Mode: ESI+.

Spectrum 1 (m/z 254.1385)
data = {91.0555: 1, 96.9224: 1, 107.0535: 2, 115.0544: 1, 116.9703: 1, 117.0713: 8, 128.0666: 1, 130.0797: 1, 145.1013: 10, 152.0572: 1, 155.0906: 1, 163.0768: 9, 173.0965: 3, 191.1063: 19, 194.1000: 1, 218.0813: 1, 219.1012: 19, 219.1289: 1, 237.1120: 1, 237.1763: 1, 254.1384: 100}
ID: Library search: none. Formula candidates: C13H20NO4+ 0.69. Assuming C13H20NO4+: fragment formulas: 237.1120 C13H17O4+, 219.1012 C13H15O3+, 191.1063 C12H15O2+, 173.0965 C12H13O+, 145.1013 C11H13+. Neutral losses: H2O + NH3 to 219.1012, C3H9NO2 to 163.0768. Retention time: 22 s.

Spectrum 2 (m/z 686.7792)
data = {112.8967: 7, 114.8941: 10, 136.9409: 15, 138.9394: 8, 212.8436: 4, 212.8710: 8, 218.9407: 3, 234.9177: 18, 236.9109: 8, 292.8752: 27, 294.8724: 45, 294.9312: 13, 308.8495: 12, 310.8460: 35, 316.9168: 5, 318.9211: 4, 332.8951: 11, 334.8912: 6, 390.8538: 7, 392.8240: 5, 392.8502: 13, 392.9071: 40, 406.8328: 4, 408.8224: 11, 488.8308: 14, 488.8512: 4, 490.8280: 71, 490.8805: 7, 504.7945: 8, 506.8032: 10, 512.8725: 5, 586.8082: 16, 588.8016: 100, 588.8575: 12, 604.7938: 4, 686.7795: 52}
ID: Likely inorganic or metal-containing ion. Retention time: 27 s.

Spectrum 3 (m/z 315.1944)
data = {77.0427: 2, 105.0355: 12, 145.0668: 4, 149.0603: (100, "C9H9O2+"), 157.0672: 4, 171.0801: 4, 187.1120: (26, "C13H15O+"), 199.1134: 2, 213.1277: (4, "C15H17O+"), 227.1433: (4, "C16H19O+ (C4H8O2 lost)"), 232.9881: 3, 254.9732: 2, 255.1125: 2, 269.1925: 3, 297.2006: 2, 315.1956: (56, "C20H27O3+ precursor")}
ID: [M+H]+ of C20H26O3; best candidate, uncertain: CC(C)c1ccc2c(c1)C(=O)CC1C(C)(C(=O)O)CCCC21C. A better scan would help confirm this. Retention time: 40 s.
Chance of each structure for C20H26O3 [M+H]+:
63% CC(C)c1ccc2c(c1)C(=O)CC1C(C)(C(=O)O)CCCC21C
5% CC(C)c1ccc2c(c1)CC(=O)C1C(C)(C(=O)O)CCCC21C
4% CC(C)c1ccc2c(c1)C(=O)CC1(C)C(C(=O)O)CCCC21C
3% CC(C)c1ccc2c(c1)C(=O)CC1C(C)(OC=O)CCCC21C
25% other

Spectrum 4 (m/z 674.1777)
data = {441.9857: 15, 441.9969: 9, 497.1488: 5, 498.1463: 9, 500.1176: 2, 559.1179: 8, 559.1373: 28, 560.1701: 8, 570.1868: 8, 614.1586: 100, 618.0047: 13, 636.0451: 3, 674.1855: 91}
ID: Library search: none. Formula candidates: C24H36NO21+ 0.25. Neutral losses: C2H4O2 to 614.1586. Retention time: 57 s.

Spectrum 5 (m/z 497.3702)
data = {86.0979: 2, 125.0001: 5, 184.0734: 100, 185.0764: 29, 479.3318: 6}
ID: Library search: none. Formula candidates: C24H54N2O6P+ 0.30. Retention time: 88 s.

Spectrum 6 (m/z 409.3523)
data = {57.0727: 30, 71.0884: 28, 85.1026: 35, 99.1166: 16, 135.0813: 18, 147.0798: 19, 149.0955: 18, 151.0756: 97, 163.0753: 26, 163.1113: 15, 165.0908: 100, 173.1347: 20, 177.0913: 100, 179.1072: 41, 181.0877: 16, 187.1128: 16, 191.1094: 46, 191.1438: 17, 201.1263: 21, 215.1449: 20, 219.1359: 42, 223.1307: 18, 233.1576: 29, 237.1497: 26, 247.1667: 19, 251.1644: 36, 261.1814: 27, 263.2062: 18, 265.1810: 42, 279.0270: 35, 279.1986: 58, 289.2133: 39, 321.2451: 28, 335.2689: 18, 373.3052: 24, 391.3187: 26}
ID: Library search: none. No formula scored well. Small ions: 135.0813 C9H11O+, 99.1166 C7H15+. Retention time: 118 s.

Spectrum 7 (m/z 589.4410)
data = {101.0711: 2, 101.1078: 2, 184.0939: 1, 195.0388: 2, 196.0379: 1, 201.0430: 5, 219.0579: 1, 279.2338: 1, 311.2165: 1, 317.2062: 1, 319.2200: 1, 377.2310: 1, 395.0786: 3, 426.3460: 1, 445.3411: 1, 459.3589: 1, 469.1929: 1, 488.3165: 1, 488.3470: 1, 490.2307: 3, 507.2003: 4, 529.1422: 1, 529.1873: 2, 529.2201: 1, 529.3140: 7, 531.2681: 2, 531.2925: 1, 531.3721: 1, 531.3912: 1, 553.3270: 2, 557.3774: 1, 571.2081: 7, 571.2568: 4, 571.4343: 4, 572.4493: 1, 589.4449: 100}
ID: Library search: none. No formula scored well. Neutral losses: H2O to 571.4343. Small ions: 101.1078 C5H13N2+, 101.0711 C4H9N2O+. Retention time: 132 s.

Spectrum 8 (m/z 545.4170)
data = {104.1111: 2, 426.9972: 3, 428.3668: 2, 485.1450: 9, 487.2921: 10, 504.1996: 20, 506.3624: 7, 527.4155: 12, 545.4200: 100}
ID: Tentative composition C32H58NaO5+. This ion alone may not settle the call. Retention time: 139 s.

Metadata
Sample origin: Homo sapiens
Method: QTOF positive mode
Material: plasma
Title: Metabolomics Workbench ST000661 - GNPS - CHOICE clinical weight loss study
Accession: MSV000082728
